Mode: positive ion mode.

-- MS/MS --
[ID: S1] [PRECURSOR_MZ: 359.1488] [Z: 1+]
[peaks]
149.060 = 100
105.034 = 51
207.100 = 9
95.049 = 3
[M+H]+ of C20H22O6; probably Triethylene glycol dibenzoate, O=C(OCCOCCOCCOC(=O)c1ccccc1)c1ccccc1 or a near isomer. RT 356 s.
Assigned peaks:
  105.034: C7H5O+
  149.060: C9H9O2+
Structure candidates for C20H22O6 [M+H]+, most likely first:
  Triethylene glycol dibenzoate, O=C(OCCOCCOCCOC(=O)c1ccccc1)c1ccccc1, p=0.48
  something else, p=0.52

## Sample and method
Mass spectrometer: Q Exactive Plus
Preparation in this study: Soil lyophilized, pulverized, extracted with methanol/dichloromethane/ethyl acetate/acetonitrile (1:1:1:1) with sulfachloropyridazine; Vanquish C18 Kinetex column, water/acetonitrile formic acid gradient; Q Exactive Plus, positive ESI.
Sample metadata: material: backyard soil; state: CA; setting: city: Ladera Ranch; extract: methanol/dichloromethane/ethyl acetate/acetonitrile 1:1:1:1; method: C18 reverse phase, positive mode, Q Exactive Plus
Study: Universtiy of Oklahoma USA soils 2019
Tags: soil, citizen science
